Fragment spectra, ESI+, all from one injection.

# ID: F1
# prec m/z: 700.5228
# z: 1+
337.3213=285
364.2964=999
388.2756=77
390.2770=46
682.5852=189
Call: Composition C39H75NO7P+; not identified further. Class: Glycerophospholipids. This scan alone may not settle the call. RT 53.0 min.
Peak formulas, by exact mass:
- 364.2964 C19H43NO3P+

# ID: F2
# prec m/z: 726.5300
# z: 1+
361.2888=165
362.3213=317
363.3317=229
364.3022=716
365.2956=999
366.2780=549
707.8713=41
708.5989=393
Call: Ion formula probably C41H75NO7P+. What was isolated is the M+2 isotope of that ion. RT 52.3 min.

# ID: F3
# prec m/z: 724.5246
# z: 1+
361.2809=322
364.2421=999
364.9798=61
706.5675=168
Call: Composition C41H75NO7P+; not identified further. This scan alone may not settle the call. RT 52.2 min.

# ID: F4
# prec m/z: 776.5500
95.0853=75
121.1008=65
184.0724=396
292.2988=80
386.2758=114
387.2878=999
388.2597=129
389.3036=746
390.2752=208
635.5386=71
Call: Ion formula probably C45H79NO7P+. This scan alone may not settle the call. RT 53.0 min.
Peak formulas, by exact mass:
- 95.0853 C7H11+
- 121.1008 C9H13+
- 184.0724 C5H15NO4P+
- 292.2988 C20H38N+
- 387.2878 C25H39O3+
- 388.2597 C20H39NO4P+
- 389.3036 C25H41O3+
- 390.2752 C20H41NO4P+
- 635.5386 C43H71O3+

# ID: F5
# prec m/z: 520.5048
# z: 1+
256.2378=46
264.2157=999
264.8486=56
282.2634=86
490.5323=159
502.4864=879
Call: Composition C34H66NO2+; not identified further. This scan alone may not settle the call. Much of the strong signal is not assigned to this ion. RT 52.9 min.

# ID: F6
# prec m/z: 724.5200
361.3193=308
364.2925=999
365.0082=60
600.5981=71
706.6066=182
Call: Composition C41H75NO7P+; not identified further. This scan alone may not settle the call. RT 54.4 min.

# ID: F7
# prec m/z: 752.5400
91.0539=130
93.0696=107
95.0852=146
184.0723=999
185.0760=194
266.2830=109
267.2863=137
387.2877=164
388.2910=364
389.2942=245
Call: Fragments with one fitting formula: 95.0852 C7H11+, 93.0696 C7H9+, 91.0539 C7H7+. No confident formula. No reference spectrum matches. RT 52.8 min.

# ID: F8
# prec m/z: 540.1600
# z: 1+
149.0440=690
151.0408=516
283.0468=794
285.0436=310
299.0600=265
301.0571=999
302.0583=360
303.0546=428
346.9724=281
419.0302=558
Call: Fragments with one fitting formula: 149.0440 C5H9O5+. No confident formula. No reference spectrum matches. RT 52.2 min.

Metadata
Organism: Mus musculus
MS platform: LTQ Orbitrap Velos
Material: lung
Method: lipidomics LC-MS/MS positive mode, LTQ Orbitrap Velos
Time: 4 days
Data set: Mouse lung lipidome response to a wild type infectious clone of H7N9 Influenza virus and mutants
Keywords: omics, lipidomics, H7N9
